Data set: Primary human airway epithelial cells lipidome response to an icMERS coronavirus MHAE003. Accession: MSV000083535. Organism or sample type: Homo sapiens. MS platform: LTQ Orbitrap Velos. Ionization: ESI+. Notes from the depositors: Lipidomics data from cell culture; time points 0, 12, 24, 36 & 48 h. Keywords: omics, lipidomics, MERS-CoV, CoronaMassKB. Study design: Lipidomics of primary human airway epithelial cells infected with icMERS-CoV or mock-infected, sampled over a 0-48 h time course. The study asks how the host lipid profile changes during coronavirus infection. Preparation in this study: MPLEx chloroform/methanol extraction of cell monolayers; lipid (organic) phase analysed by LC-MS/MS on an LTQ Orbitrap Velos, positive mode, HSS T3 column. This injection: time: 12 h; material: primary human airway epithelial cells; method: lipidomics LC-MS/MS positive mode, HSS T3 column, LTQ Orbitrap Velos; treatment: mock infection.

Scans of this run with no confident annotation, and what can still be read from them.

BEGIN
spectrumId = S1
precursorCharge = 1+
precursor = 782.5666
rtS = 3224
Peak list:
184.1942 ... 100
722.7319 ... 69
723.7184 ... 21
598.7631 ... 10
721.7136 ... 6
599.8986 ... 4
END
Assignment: Tentative composition C44H81NO8P+. A better scan would help confirm this. Much of the strong signal is not assigned to this ion.

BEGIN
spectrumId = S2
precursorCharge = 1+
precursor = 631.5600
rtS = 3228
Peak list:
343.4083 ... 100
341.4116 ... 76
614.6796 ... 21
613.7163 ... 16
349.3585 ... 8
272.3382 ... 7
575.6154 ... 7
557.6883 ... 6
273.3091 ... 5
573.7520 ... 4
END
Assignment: Tentative composition C41H75O4+. A better scan would help confirm this. Much of the strong signal is not assigned to this ion.

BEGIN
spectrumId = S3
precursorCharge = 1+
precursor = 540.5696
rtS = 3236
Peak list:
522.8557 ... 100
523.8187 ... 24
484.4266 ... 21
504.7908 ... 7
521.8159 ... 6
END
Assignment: Tentative composition C35H74NO2+.

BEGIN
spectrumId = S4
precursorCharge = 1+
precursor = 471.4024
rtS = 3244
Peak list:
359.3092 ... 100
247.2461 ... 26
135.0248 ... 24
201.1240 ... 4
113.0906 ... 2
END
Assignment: Tentative composition C28H55O5+. Much of the strong signal is not assigned to this ion.

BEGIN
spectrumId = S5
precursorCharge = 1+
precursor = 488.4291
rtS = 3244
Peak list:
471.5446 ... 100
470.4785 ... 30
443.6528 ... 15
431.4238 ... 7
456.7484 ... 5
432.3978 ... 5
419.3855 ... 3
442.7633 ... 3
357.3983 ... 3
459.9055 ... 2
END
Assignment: Tentative composition C28H58NO5+. Another ion of the same compound would help confirm this. Much of the strong signal is not assigned to this ion.

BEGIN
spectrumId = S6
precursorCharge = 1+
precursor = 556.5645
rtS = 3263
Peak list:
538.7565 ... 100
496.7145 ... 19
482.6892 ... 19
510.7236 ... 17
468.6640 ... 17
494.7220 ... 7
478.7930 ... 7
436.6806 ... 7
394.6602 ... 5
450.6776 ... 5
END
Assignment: Tentative composition C35H74NO3+. A better scan would help confirm this. Much of the strong signal is not assigned to this ion.

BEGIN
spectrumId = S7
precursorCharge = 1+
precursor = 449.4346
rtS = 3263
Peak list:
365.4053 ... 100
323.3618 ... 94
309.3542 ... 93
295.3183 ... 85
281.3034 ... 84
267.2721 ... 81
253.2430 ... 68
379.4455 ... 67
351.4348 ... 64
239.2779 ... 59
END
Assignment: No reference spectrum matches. No formula scored well.

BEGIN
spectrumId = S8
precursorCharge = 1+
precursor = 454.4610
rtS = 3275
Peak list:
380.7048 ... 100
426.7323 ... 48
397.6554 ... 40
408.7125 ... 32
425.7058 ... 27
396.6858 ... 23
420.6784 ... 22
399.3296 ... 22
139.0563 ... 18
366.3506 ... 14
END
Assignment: Ion formula C29H60NO2+; adduct and structure open. A better scan would help confirm this.
